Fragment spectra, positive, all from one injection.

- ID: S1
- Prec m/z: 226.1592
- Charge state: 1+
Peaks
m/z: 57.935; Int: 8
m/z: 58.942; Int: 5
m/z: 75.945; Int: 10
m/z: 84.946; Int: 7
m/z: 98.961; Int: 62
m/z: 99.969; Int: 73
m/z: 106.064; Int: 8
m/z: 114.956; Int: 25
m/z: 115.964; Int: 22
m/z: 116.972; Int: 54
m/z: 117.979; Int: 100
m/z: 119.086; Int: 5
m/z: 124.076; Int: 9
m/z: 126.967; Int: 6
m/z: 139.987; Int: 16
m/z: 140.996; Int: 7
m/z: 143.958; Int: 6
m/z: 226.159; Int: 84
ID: No confident match or formula. tR 18.0 min.

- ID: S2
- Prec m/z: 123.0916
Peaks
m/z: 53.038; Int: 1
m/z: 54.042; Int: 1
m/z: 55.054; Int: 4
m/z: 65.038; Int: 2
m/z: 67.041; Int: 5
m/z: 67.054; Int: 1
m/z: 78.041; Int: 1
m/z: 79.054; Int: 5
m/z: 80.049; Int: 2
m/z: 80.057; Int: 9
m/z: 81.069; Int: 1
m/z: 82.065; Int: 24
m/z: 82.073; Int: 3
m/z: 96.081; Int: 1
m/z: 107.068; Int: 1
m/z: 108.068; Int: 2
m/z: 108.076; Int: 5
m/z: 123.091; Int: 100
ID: Not annotated. tR 18.0 min.

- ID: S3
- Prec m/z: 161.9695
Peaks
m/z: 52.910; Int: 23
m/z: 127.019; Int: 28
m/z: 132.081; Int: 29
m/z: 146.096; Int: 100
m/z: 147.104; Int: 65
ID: Unknown. tR 18.1 min.

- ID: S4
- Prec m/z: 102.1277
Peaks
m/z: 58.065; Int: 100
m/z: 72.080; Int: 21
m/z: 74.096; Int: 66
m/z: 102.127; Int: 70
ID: [M+H]+ of C6H15N, probably Triethylamine, CCN(CC)CC. Class: Organonitrogen compounds. (p = 0.81). tR 18.2 min.
Structure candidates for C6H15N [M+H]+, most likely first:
- Triethylamine, CCN(CC)CC, p=81%
- not listed, p=19%
Peaks:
- 58.065 C3H8N+ loss of C3H8
- 72.080 C4H10N+ loss of C2H6
- 74.096 C4H12N+ loss of C2H4
- 102.127 C6H16N+ precursor

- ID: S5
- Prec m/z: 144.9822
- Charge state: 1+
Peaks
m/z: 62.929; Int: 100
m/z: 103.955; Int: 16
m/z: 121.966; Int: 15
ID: Reads as inorganic or metal-containing ion. (p = 0.80). tR 18.3 min.

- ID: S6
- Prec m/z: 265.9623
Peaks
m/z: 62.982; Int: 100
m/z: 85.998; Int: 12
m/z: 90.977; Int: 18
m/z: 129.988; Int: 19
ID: Reads as inorganic or metal-containing ion. (p = 0.80). tR 18.3 min.

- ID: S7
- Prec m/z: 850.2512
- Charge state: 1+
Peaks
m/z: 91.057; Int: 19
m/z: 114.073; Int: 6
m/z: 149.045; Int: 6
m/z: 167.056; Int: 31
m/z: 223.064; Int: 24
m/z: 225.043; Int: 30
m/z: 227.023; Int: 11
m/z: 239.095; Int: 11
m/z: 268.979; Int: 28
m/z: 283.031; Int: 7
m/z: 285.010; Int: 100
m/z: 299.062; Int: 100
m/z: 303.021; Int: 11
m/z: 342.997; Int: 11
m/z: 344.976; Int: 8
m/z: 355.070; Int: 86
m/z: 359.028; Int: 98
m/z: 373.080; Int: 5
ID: Reads as siloxane background ion. (p = 0.95). tR 18.3 min.

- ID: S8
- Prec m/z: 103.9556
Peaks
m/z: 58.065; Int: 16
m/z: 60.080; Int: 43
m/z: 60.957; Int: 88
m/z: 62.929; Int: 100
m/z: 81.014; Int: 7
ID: Reads as inorganic or metal-containing ion. This scan alone may not settle the call. (p = 0.78). tR 18.5 min.

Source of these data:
Sample: method: Orbitrap ID-X, LC-MS/MS; run type: blank
Title: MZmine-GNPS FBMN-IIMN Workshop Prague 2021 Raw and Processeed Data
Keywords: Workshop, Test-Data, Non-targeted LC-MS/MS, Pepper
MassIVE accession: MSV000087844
